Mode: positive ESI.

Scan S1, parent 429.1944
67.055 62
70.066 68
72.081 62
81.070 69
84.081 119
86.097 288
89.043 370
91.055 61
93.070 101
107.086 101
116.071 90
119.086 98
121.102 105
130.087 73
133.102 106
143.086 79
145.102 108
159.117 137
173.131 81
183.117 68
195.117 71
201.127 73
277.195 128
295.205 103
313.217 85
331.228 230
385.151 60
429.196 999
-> Low-mass fragments fit 159.117 C12H15+, 145.102 C11H13+, 133.102 C10H13+, 121.102 C9H13+, 107.086 C8H11+, 93.070 C7H9+, 86.097 C5H12N+, 84.081 C5H10N+. Commonly read as 86.097 (leucine or isoleucine immonium), 84.081 (lysine or pipecolate immonium), though other structures fit. Formula candidates: C22H29N4O3S+ 0.16. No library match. tR 175 s.

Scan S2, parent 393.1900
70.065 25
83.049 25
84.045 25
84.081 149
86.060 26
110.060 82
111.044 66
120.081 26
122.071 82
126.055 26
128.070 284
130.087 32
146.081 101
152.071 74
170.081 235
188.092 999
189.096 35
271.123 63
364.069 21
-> Low-mass fragments fit 146.081 C6H12NO3+, 84.081 C5H10N+. No formula scored well. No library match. tR 26 s.

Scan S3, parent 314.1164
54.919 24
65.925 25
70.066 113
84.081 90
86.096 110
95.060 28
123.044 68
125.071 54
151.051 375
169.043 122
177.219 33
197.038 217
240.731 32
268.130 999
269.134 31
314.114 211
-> Low-mass fragments fit 86.096 C5H12N+, 84.081 C5H10N+, 70.066 C4H8N+. Formula candidates: C13H20N3O4S+ 0.45. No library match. tR 150 s.

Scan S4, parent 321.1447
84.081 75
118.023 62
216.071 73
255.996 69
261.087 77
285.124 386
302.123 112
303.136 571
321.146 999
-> Mass differences fit H2O to 303.136, 2 H2O to 285.124. Ion formula probably C16H21N2O5+. A better scan would help confirm this. Estimated probability 0.84. tR 50 s.
Ranked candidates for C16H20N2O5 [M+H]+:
16% Cc1ncc(CO)c(Cc2nc(C)c(O)c(CO)c2CO)c1O
15% CCN1C(=O)C(C)(C)Oc2ccc(NC(=O)CCC(=O)O)cc21
14% 5-(3-carboxypropanoylamino)-2-piperidin-1-ylbenzoic acid, O=C(O)CCC(=O)Nc1ccc(N2CCCCC2)c(C(=O)O)c1
55% not listed

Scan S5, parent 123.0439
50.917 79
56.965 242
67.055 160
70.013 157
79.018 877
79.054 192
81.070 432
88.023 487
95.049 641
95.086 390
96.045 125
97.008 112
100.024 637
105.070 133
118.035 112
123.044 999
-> Mass differences fit CO to 95.049, CO2 to 79.054. Fragments: 95.049 C6H7O+, 79.054 C6H7+, 79.018 C5H3O+, 67.055 C5H7+. Ion formula probably C7H7O2+. tR 135 s.

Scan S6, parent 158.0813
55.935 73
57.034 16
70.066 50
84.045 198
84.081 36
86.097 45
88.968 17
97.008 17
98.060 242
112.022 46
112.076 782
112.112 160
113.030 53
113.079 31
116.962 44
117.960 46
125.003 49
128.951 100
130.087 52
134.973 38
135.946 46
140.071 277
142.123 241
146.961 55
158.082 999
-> Mass differences fit H2O to 140.071, CH2O2 to 112.076, C2H4O2 to 98.060. Composition C7H12NO3+; not identified further. A better scan would help confirm this. Estimated probability 0.95. tR 32 s.

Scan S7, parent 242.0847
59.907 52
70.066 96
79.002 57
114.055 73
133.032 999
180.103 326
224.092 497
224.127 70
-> Low-mass fragments fit 114.055 C5H8NO2+, 70.066 C4H8N+. No formula scored well. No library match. tR 55 s.

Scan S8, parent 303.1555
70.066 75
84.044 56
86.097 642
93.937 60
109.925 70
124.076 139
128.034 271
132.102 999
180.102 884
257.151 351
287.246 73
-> Mass differences fit CH2O2 to 257.151. Fragment formulas: 180.102 C10H14NO2+, 132.102 C6H14NO2+. C13H23N2O6+; most likely C13H22N2O6 as [M+H]+. No structure assigned. Likely class: Carboxylic acids and derivatives. Estimated probability 0.76. tR 173 s.

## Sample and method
Species: Rattus norvegicus
MS platform: Q Exactive
Preparation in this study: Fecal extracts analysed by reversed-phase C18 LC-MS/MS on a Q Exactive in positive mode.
Material: feces
Treatment: control diet
Project: ONR Primary - Rat - fecal
Keywords: ONR, Stool, metabolomics, sleep, GNPS
